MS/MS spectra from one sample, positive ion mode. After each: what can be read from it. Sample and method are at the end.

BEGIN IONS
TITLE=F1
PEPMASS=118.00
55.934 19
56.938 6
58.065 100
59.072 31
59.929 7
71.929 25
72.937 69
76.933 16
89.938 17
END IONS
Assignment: Likely inorganic or metal-containing ion. Estimated probability 0.80. RT = 481 s

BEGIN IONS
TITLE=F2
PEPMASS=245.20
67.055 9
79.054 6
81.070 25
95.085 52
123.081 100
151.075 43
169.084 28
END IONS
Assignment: Likely inorganic or metal-containing ion. This scan alone may not settle the call. Estimated probability 0.78. RT = 481 s

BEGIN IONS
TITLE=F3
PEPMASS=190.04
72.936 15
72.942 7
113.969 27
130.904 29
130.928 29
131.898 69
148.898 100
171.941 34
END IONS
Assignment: Likely inorganic or metal-containing ion. This scan alone may not settle the call. Estimated probability 0.78. RT = 482 s

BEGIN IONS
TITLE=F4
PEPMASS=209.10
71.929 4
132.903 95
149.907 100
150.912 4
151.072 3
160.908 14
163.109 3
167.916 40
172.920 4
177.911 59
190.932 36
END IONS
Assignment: Likely inorganic or metal-containing ion. Estimated probability 0.80. RT = 481 s

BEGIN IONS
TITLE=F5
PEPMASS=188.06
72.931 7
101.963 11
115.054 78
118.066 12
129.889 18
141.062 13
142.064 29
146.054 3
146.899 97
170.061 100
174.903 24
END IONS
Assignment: Likely inorganic or metal-containing ion. This scan alone may not settle the call. Estimated probability 0.78. RT = 482 s

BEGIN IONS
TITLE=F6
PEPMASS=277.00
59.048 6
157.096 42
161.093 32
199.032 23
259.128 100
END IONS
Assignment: Likely inorganic or metal-containing ion. This scan alone may not settle the call. Estimated probability 0.78. The spectrum may be mixed. RT = 481 s

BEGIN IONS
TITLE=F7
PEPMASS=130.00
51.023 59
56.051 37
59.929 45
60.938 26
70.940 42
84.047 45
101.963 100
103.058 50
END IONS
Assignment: Likely inorganic or metal-containing ion. This scan alone may not settle the call. Estimated probability 0.78. RT = 481 s

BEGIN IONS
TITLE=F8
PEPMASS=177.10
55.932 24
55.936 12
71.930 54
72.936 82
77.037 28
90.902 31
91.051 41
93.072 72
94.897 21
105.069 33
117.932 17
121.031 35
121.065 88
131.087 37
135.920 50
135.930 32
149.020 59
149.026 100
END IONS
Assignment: Likely inorganic or metal-containing ion. This scan alone may not settle the call. Estimated probability 0.78. RT = 481 s

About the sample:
Sample origin: Mus musculus
Mass spectrometer: ABI Sciex 5600 TripleTOF
This injection: genotype: Ahr heterozygous (Ahr+/-); treatment: none (chow diet); material: serum; chromatography: Reversed phase; ACQUITY UPLC BEH C18 (100 x 2.1mm,1.7um)
Title: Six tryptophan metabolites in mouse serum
